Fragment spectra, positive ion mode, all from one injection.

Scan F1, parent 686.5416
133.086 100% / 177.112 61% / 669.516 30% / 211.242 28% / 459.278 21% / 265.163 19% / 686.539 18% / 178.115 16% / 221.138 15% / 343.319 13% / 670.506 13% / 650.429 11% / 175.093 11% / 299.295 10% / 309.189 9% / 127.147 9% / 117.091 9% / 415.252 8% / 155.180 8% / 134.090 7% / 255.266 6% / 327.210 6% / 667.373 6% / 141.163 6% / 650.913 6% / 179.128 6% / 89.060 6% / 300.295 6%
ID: C35H76NO11+; most likely C35H72O11 as [M+NH4]+. No structure assigned. This scan alone may not settle the call. Estimated probability 0.77. Retention time: 9.9 min.
Candidates for C35H72O11 [M+NH4]+, with the chance of each: CCCCCCCCCCCCCCCOCCOCCOCCOCCOCCOCCOCCOCCOCCOCCO (33%); not listed (67%)

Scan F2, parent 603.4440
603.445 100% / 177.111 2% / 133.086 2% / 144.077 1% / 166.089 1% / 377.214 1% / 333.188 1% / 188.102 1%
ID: C31H64NaO9+; most likely C31H64O9 as [M+Na]+. No structure assigned. Estimated probability 0.78. Retention time: 10.0 min.
Candidates for C31H64O9 [M+Na]+, with the chance of each: CCCCCCCCCCCCCCCOCCOCCOCCOCCOCCOCCOCCOCCO (28%); CCCCCCCCCCCCCOCCOCCOCCOCCOCCOCCOCCOCCOCC (16%); CCCCCCCCCCCCOCC(C)OCC(C)OCC(C)OCCOCCOCCOCCOCCO (4%); not listed (52%)

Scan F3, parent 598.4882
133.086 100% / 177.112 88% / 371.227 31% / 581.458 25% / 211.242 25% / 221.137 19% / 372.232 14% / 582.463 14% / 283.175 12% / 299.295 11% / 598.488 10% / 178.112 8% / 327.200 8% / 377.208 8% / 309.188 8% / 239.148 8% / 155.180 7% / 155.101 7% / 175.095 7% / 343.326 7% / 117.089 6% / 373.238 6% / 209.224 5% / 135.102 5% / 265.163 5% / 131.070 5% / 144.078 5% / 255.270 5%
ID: Tentatively CCCCCCCCCCCCCCCOCCOCCOCCOCCOCCOCCOCCOCCO or a related isomer (C31H64O9, [M+NH4]+). Class: Organooxygen compounds. Estimated probability 0.51. Retention time: 10.0 min.
Candidates for C31H64O9 [M+NH4]+, with the chance of each: CCCCCCCCCCCCCCCOCCOCCOCCOCCOCCOCCOCCOCCO (41%); not listed (59%)

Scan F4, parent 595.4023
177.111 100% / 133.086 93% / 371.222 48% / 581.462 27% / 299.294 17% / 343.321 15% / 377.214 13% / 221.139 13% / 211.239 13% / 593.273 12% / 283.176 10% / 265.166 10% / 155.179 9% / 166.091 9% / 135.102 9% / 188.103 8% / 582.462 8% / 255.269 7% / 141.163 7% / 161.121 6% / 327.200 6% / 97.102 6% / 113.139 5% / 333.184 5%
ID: Small ions: 155.179 C11H23+, 141.163 C10H21+, 97.102 C7H13+. Retention time: 10.0 min.

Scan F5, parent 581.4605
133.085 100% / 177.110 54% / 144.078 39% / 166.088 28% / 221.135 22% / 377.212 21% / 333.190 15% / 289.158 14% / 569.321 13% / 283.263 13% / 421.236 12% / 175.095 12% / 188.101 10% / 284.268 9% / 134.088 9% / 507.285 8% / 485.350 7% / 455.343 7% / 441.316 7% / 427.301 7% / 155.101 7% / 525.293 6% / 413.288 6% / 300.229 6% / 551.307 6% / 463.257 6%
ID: Tentative composition C31H65O9+. Estimated probability 0.69. Retention time: 10.0 min.
Candidates for C31H64O9 [M+H]+, with the chance of each: CCCCCCCCCCCCCCCOCCOCCOCCOCCOCCOCCOCCOCCO (49%); not listed (51%)

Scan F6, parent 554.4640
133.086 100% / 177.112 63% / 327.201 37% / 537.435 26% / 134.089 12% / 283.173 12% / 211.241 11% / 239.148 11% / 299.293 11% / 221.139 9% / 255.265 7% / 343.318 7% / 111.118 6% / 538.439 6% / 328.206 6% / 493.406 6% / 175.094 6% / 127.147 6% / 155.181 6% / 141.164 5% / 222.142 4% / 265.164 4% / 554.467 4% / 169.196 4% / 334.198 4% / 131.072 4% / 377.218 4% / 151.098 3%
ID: Tentatively CCCCCCCCCCCCCCCOCCOCCOCCOCCOCCOCCOCCO or a related isomer (C29H60O8, [M+NH4]+). Class: Organooxygen compounds. Estimated probability 0.54. Retention time: 10.1 min.
Candidates for C29H60O8 [M+NH4]+, with the chance of each: CCCCCCCCCCCCCCCOCCOCCOCCOCCOCCOCCOCCO (54%); not listed (46%)

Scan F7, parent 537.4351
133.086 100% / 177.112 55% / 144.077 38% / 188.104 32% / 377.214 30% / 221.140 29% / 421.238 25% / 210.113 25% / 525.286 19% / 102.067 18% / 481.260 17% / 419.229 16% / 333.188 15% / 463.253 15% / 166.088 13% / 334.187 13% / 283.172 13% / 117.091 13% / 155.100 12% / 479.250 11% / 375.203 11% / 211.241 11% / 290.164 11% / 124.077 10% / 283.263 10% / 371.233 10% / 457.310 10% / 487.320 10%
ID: Tentative composition C29H61O8+. Estimated probability 0.75. Retention time: 10.1 min.
Candidates for C29H60O8 [M+H]+, with the chance of each: CCCCCCCCCCCCCCCOCCOCCOCCOCCOCCOCCOCCO (44%); CC(C)CCCC(C)CCCC(C)CCOCCOCCOCCOCCOCCOCCOCCO (3%); CCCCCCCCCCCCCOCC(C)OCC(C)OCCOCCOCCOCCOCCO (3%); not listed (50%)

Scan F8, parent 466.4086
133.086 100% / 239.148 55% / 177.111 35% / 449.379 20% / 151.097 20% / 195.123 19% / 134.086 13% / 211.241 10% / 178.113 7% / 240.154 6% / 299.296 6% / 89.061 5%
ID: Tentatively CCCCCCCCCCCCCCCOCCOCCOCCOCCOCCO or a related isomer (C25H52O6, [M+NH4]+). Class: Organooxygen compounds. Estimated probability 0.54. Retention time: 10.1 min.
Candidates for C25H52O6 [M+NH4]+, with the chance of each: CCCCCCCCCCCCCCCOCCOCCOCCOCCOCCO (54%); not listed (46%)

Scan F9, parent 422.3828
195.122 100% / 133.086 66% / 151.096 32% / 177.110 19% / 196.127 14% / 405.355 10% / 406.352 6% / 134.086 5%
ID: Tentatively 2-[2-[2-(2-pentadecoxyethoxy)ethoxy]ethoxy]ethanol, CCCCCCCCCCCCCCCOCCOCCOCCOCCO or a related isomer (C23H48O5, [M+NH4]+). Class: Organooxygen compounds. Estimated probability 0.69. Retention time: 10.2 min.
Candidates for C23H48O5 [M+NH4]+, with the chance of each: 2-[2-[2-(2-pentadecoxyethoxy)ethoxy]ethoxy]ethanol, CCCCCCCCCCCCCCCOCCOCCOCCOCCO (69%); not listed (31%)

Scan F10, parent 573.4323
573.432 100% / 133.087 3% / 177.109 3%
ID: Tentatively CCCCCCCCCCCCCCCCOCCOCCOCCOCCOCCOCCOCCO or a related isomer (C30H62O8, [M+Na]+). This scan alone may not settle the call. Estimated probability 0.55. Retention time: 10.5 min.
Candidates for C30H62O8 [M+Na]+, with the chance of each: CCCCCCCCCCCCCCCCOCCOCCOCCOCCOCCOCCOCCO (55%); not listed (45%)

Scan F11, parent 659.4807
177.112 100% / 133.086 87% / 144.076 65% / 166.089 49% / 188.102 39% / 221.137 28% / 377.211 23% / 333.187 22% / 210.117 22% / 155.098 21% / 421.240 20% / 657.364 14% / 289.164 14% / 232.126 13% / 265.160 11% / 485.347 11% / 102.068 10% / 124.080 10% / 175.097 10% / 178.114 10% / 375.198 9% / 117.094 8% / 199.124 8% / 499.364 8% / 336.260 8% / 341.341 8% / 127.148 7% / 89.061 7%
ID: Small ions: 127.148 C9H19+, 89.061 C4H9O2+. Retention time: 10.8 min.

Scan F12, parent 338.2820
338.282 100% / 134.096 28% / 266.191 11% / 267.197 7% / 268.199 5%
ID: Likely CC(C)(C)CC(C)(C)c1ccc(Nc2ccc(C(C)(C)C)cc2)cc1 (C24H35N, [M+H]+). Class: Benzene and substituted derivatives. Estimated probability 0.74. Retention time: 11.0 min.
Candidates for C24H35N [M+H]+, with the chance of each: CC(C)(C)CC(C)(C)c1ccc(Nc2ccc(C(C)(C)C)cc2)cc1 (74%); not listed (26%)

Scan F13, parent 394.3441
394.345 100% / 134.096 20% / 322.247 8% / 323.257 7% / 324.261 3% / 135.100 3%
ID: Likely DODPA, CC(C)(C)CC(C)(C)c1ccc(Nc2ccc(C(C)(C)CC(C)(C)C)cc2)cc1 (C28H43N, [M+H]+). Class: Benzene and substituted derivatives. Estimated probability 0.71. Retention time: 12.0 min.
Candidates for C28H43N [M+H]+, with the chance of each: DODPA, CC(C)(C)CC(C)(C)c1ccc(Nc2ccc(C(C)(C)CC(C)(C)C)cc2)cc1 (71%); CCCCCC(C)(C)c1ccc(Nc2ccc(C(C)(C)CCCCC)cc2)cc1 (12%); CCC(C)(C)C(C)(C)c1ccc(Nc2ccc(C(C)(C)C(C)(C)CC)cc2)cc1 (4%); not listed (13%)

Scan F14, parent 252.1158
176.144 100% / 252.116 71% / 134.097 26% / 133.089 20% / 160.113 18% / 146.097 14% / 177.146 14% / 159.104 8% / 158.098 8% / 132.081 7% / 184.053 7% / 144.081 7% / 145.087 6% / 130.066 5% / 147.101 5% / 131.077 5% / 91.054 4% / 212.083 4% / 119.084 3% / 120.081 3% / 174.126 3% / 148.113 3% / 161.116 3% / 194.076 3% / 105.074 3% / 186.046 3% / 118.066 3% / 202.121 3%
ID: Candidate ion formulas, none certain: C12H18N3OS+ (score 0.36, explains 90%). Retention time: 14.2 min.

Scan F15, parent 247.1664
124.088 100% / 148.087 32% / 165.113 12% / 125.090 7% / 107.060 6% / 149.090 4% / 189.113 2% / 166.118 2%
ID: Tentative composition C12H19N6+. Estimated probability 0.74. Retention time: 14.3 min.

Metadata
Source given for the study: Homo sapiens
Instrument: maXis
Health: no asthma
Material: child mattress dust
Dataset: Mattress Dust
Tags: asthma
